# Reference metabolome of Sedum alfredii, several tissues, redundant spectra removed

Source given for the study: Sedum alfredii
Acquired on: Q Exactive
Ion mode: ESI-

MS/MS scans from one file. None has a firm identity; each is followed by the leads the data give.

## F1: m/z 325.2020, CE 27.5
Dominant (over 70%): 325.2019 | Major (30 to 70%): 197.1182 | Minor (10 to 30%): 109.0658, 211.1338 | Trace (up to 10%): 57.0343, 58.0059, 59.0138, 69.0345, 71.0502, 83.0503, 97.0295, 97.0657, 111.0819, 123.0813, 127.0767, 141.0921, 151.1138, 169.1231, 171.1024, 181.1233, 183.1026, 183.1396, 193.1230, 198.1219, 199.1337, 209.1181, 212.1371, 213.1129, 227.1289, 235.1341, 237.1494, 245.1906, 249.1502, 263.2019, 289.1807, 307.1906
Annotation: Tentatively the lipid FA 18:3;O3 (C18H30O5, [M-H]-).
Peaks: m/z 57.0343 C3H5O-; m/z 59.0138 C2H3O2-; m/z 69.0345 C4H5O-; m/z 71.0502 C4H7O-; m/z 83.0503 C5H7O-; m/z 97.0295 C5H5O2-; m/z 97.0657 C6H9O-; m/z 109.0658 C7H9O-; m/z 111.0819 C7H11O-; m/z 123.0813 C8H11O-; m/z 127.0767 C7H11O2-; m/z 141.0921 C8H13O2-; m/z 169.1231 C10H17O2-; m/z 171.1024 C9H15O3-; m/z 181.1233 C11H17O2-; m/z 183.1026 C10H15O3-; m/z 183.1396 C11H19O2-; m/z 197.1182 C11H17O3-; m/z 199.1337 C11H19O3-; m/z 209.1181 C12H17O3-; m/z 211.1338 C12H19O3-; m/z 227.1289 C12H19O4-; m/z 235.1341 C14H19O3-; m/z 237.1494 C14H21O3-; m/z 249.1502 C15H21O3-; m/z 263.2019 C17H27O2-; m/z 325.2019 C18H29O5- (precursor)

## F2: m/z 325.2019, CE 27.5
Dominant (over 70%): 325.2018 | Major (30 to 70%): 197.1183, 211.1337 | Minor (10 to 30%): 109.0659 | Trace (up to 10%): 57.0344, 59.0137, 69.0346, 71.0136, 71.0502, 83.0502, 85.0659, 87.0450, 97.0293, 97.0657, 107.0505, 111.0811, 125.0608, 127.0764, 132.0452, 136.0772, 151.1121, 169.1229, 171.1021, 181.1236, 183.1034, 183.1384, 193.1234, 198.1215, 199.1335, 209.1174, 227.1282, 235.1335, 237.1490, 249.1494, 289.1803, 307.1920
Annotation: Tentatively the lipid FA 18:3;O3 (C18H30O5, [M-H]-).
Peaks: m/z 57.0344 C3H5O-; m/z 59.0137 C2H3O2-; m/z 69.0346 C4H5O-; m/z 71.0136 C3H3O2-; m/z 71.0502 C4H7O-; m/z 83.0502 C5H7O-; m/z 85.0659 C5H9O-; m/z 87.0450 C4H7O2-; m/z 97.0293 C5H5O2-; m/z 97.0657 C6H9O-; m/z 109.0659 C7H9O-; m/z 125.0608 C7H9O2-; m/z 127.0764 C7H11O2-; m/z 181.1236 C11H17O2-; m/z 193.1234 C12H17O2-; m/z 197.1183 C11H17O3-; m/z 211.1337 C12H19O3-; m/z 249.1494 C15H21O3-; m/z 307.1920 C18H27O4-; m/z 325.2018 C18H29O5- (precursor)

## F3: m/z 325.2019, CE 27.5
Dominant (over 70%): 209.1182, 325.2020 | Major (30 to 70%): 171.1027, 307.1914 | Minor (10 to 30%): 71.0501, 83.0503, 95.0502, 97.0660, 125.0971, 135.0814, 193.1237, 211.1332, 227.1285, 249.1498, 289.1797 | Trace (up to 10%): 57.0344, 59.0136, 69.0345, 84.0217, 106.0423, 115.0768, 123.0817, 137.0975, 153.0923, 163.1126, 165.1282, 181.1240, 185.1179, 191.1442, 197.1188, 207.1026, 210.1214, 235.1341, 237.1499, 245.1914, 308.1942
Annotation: Tentatively the lipid FA 18:3;O3 (C18H30O5, [M-H]-).
Peaks: m/z 57.0344 C3H5O-; m/z 59.0136 C2H3O2-; m/z 69.0345 C4H5O-; m/z 71.0501 C4H7O-; m/z 83.0503 C5H7O-; m/z 95.0502 C6H7O-; m/z 97.0660 C6H9O-; m/z 115.0768 C6H11O2-; m/z 123.0817 C8H11O-; m/z 125.0971 C8H13O-; m/z 135.0814 C9H11O-; m/z 137.0975 C9H13O-; m/z 153.0923 C9H13O2-; m/z 163.1126 C11H15O-; m/z 165.1282 C11H17O-; m/z 171.1027 C9H15O3-; m/z 181.1240 C11H17O2-; m/z 191.1442 C13H19O-; m/z 193.1237 C12H17O2-; m/z 197.1188 C11H17O3-; m/z 207.1026 C12H15O3-; m/z 209.1182 C12H17O3-; m/z 235.1341 C14H19O3-; m/z 237.1499 C14H21O3-; m/z 245.1914 C17H25O-; m/z 249.1498 C15H21O3-; m/z 325.2020 C18H29O5- (precursor)

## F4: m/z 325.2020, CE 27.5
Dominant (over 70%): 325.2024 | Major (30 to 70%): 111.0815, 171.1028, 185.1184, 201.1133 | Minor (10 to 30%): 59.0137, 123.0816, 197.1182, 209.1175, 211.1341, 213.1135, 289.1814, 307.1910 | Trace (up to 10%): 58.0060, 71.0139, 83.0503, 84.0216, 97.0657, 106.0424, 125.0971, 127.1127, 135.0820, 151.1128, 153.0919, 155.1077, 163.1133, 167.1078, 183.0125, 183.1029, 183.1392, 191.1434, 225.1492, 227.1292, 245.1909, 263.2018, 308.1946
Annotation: Tentatively the lipid FA 18:3;O3 (C18H30O5, [M-H]-).
Peaks: m/z 59.0137 C2H3O2-; m/z 71.0139 C3H3O2-; m/z 83.0503 C5H7O-; m/z 97.0657 C6H9O-; m/z 111.0815 C7H11O-; m/z 123.0816 C8H11O-; m/z 125.0971 C8H13O-; m/z 127.1127 C8H15O-; m/z 135.0820 C9H11O-; m/z 151.1128 C10H15O-; m/z 153.0919 C9H13O2-; m/z 155.1077 C9H15O2-; m/z 163.1133 C11H15O-; m/z 167.1078 C10H15O2-; m/z 171.1028 C9H15O3-; m/z 183.1029 C10H15O3-; m/z 183.1392 C11H19O2-; m/z 185.1184 C10H17O3-; m/z 197.1182 C11H17O3-; m/z 201.1133 C10H17O4-; m/z 211.1341 C12H19O3-; m/z 213.1135 C11H17O4-; m/z 227.1292 C12H19O4-; m/z 263.2018 C17H27O2-; m/z 289.1814 C18H25O3-; m/z 325.2024 C18H29O5- (precursor)

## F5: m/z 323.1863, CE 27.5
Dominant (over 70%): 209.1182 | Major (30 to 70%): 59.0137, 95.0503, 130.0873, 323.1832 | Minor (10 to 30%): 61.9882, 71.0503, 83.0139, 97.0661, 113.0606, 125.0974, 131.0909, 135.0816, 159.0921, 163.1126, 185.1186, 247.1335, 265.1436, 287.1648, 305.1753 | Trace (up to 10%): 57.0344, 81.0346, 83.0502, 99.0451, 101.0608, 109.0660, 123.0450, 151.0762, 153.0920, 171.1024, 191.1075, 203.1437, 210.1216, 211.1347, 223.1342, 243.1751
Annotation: Small ions: 135.0816 C9H11O-, 130.0873 C6H12NO2-, 125.0974 C8H13O-, 109.0660 C7H9O-, 101.0608 C5H9O2-, 99.0451 C5H7O2-, 97.0661 C6H9O-, 95.0503 C6H7O-, 83.0502 C5H7O-, 83.0139 C4H3O2-, 81.0346 C5H5O-, 71.0503 C4H7O-, 59.0137 C2H3O2-, 57.0344 C3H5O-.

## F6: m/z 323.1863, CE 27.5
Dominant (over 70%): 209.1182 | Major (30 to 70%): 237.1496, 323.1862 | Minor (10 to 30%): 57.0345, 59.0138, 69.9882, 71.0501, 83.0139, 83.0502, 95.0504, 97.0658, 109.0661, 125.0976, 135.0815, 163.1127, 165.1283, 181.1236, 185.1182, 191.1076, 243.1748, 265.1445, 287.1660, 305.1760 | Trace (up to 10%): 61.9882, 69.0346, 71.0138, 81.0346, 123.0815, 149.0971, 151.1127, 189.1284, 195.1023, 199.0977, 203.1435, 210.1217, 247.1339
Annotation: Tentatively the lipid FA 18:4;O3 (C18H28O5, [M-H]-).
Peaks: m/z 57.0345 C3H5O-; m/z 59.0138 C2H3O2-; m/z 69.0346 C4H5O-; m/z 71.0138 C3H3O2-; m/z 71.0501 C4H7O-; m/z 81.0346 C5H5O-; m/z 83.0139 C4H3O2-; m/z 83.0502 C5H7O-; m/z 95.0504 C6H7O-; m/z 97.0658 C6H9O-; m/z 109.0661 C7H9O-; m/z 123.0815 C8H11O-; m/z 125.0976 C8H13O-; m/z 135.0815 C9H11O-; m/z 149.0971 C10H13O-; m/z 151.1127 C10H15O-; m/z 163.1127 C11H15O-; m/z 165.1283 C11H17O-; m/z 181.1236 C11H17O2-; m/z 185.1182 C10H17O3-; m/z 189.1284 C13H17O-; m/z 191.1076 C12H15O2-; m/z 195.1023 C11H15O3-; m/z 199.0977 C10H15O4-; m/z 209.1182 C12H17O3-; m/z 237.1496 C14H21O3-; m/z 247.1339 C15H19O3-; m/z 265.1445 C15H21O4-; m/z 287.1660 C18H23O3-; m/z 305.1760 C18H25O4-; m/z 323.1862 C18H27O5- (precursor)

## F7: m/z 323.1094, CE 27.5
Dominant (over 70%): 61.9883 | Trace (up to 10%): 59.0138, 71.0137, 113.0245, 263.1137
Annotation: Best ion formula, uncertain: C11H19N2O9-.
Peaks: m/z 59.0138 C2H3O2-

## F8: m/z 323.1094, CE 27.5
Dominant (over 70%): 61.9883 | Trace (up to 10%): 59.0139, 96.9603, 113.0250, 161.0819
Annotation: Candidate ion formulas, none certain: C11H19N2O9- (79% of fragment height).

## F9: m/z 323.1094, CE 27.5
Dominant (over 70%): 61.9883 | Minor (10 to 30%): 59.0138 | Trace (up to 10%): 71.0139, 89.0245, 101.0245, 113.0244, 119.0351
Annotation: Best ion formula, uncertain: C11H19N2O9-.
Peaks: m/z 59.0138 C2H3O2-

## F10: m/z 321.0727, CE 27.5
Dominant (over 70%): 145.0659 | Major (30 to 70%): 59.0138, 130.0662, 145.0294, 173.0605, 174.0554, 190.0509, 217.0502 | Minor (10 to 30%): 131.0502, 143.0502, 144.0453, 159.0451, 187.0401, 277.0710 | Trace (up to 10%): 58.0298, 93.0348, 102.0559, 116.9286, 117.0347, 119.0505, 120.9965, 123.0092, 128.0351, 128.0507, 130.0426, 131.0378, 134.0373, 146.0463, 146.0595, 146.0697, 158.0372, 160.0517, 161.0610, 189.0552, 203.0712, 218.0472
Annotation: Small ions: 146.0463 C5H8NO4-, 145.0659 C10H9O-, 143.0502 C10H7O-, 131.0502 C9H7O-, 130.0662 C9H8N-, 93.0348 C6H5O-, 59.0138 C2H3O2-, 58.0298 C2H4NO-.

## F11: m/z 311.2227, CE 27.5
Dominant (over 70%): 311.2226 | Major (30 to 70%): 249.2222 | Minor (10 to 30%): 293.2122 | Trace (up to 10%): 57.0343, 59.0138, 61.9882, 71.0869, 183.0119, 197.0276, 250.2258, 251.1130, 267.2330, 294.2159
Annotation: Ion formula C18H31O4-; adduct and structure open.

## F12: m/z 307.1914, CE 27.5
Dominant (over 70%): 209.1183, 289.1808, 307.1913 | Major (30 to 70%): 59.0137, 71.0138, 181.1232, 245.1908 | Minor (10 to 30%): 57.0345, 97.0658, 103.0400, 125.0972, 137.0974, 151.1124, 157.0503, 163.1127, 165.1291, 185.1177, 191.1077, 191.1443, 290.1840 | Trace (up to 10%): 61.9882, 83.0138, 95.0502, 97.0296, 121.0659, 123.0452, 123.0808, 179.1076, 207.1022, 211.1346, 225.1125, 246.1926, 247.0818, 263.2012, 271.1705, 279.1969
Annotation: C18H27O4-; most likely C18H28O4 as [M-H]-. No structure assigned.
Peaks: m/z 57.0345 C3H5O-; m/z 59.0137 C2H3O2-; m/z 71.0138 C3H3O2-; m/z 83.0138 C4H3O2-; m/z 95.0502 C6H7O-; m/z 97.0296 C5H5O2-; m/z 97.0658 C6H9O-; m/z 103.0400 C4H7O3-; m/z 121.0659 C8H9O-; m/z 123.0452 C7H7O2-; m/z 125.0972 C8H13O-; m/z 137.0974 C9H13O-; m/z 151.1124 C10H15O-; m/z 157.0503 C7H9O4-; m/z 163.1127 C11H15O-; m/z 165.1291 C11H17O-; m/z 179.1076 C11H15O2-; m/z 181.1232 C11H17O2-; m/z 191.1077 C12H15O2-; m/z 191.1443 C13H19O-; m/z 209.1183 C12H17O3-; m/z 211.1346 C12H19O3-; m/z 271.1705 C18H23O2-; m/z 279.1969 C17H27O3-; m/z 307.1913 C18H27O4- (precursor)

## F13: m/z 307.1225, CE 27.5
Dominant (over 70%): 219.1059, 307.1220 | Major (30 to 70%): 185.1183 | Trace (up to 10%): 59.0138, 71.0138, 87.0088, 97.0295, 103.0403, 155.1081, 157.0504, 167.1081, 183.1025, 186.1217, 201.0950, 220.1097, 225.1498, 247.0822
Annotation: Small ions: 155.1081 C9H15O2-, 71.0138 C3H3O2-, 59.0138 C2H3O2-.

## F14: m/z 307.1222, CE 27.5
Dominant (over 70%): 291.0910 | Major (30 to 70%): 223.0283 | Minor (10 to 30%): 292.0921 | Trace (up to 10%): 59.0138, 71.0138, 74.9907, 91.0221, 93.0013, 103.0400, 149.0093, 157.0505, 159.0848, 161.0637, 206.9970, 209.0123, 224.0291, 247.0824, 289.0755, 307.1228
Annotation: Candidate ion formulas, none certain: C13H23O6S- (56% of fragment height); C16H20ClN2O2- (49% of fragment height). If right, neutral C13H24O6S, [M-H]-. If C13H23O6S-: main product ions: 291.0910 C12H19O6S-, 223.0283 C7H11O6S-, 159.0848 C8H15OS-, 74.9907 C2H3OS-, 71.0138 C3H3O2-.

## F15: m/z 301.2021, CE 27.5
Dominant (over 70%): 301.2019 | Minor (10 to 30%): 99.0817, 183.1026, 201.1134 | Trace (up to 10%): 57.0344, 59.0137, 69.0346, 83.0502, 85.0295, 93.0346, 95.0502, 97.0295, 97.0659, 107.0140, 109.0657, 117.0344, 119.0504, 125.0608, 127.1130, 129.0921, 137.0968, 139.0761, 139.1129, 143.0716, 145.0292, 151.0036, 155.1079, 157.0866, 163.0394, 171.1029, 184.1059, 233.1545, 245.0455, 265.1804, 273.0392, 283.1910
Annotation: Tentatively the lipid FA 16:1;O3 (C16H30O5, [M-H]-).
Peaks: m/z 57.0344 C3H5O-; m/z 59.0137 C2H3O2-; m/z 69.0346 C4H5O-; m/z 83.0502 C5H7O-; m/z 85.0295 C4H5O2-; m/z 93.0346 C6H5O-; m/z 95.0502 C6H7O-; m/z 97.0295 C5H5O2-; m/z 97.0659 C6H9O-; m/z 99.0817 C6H11O-; m/z 109.0657 C7H9O-; m/z 117.0344 C8H5O-; m/z 119.0504 C8H7O-; m/z 125.0608 C7H9O2-; m/z 127.1130 C8H15O-; m/z 129.0921 C7H13O2-; m/z 137.0968 C9H13O-; m/z 139.0761 C8H11O2-; m/z 139.1129 C9H15O-; m/z 143.0716 C7H11O3-; m/z 155.1079 C9H15O2-; m/z 157.0866 C8H13O3-; m/z 171.1029 C9H15O3-; m/z 183.1026 C10H15O3-; m/z 201.1134 C10H17O4-; m/z 233.1545 C15H21O2-; m/z 301.2019 C16H29O5- (precursor)

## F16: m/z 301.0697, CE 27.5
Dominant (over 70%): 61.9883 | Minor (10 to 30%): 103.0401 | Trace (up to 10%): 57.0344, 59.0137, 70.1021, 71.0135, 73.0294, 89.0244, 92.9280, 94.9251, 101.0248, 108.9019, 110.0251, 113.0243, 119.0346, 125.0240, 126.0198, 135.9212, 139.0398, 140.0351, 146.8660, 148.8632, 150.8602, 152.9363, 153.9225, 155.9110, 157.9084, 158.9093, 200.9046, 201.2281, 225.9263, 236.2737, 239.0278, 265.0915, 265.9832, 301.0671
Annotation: Small ions: 103.0401 C4H7O3-, 89.0244 C3H5O3-.
